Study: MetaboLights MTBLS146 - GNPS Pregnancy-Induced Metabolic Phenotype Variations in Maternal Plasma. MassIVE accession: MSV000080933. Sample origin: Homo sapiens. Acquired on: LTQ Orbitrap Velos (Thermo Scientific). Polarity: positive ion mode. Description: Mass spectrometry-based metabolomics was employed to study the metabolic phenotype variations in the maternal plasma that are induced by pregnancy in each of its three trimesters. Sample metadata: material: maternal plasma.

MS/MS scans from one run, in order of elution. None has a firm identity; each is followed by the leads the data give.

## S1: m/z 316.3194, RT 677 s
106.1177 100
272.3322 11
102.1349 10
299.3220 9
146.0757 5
Ion formula probably C19H42NO2+. A better scan would help confirm this. Much of the strong signal is not assigned to this ion.

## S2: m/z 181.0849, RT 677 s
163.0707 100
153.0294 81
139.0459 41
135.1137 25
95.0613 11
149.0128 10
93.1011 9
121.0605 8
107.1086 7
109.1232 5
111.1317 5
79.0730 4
Ion formula probably C10H13O3+. A better scan would help confirm this. Much of the strong signal is not assigned to this ion.

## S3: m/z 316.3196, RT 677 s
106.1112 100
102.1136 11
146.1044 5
Ion formula probably C19H42NO2+. A better scan would help confirm this. Much of the strong signal is not assigned to this ion.

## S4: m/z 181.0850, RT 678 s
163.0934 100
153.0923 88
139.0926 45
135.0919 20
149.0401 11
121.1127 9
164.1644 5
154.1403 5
Ion formula probably C10H13O3+. A better scan would help confirm this. Much of the strong signal is not assigned to this ion.

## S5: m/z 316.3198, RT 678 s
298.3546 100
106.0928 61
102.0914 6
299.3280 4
Ion formula probably C19H42NO2+. A better scan would help confirm this. Much of the strong signal is not assigned to this ion.

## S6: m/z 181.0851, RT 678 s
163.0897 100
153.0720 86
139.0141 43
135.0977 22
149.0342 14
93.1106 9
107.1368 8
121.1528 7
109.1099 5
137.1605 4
Ion formula probably C10H13O3+. A better scan would help confirm this. Much of the strong signal is not assigned to this ion.

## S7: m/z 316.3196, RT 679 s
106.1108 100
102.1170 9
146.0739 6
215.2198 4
Ion formula probably C19H42NO2+. A better scan would help confirm this. Much of the strong signal is not assigned to this ion.

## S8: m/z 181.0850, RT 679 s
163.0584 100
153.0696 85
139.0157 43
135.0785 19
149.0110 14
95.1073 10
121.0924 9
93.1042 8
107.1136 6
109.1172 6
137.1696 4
Ion formula probably C10H13O3+. A better scan would help confirm this. Much of the strong signal is not assigned to this ion.
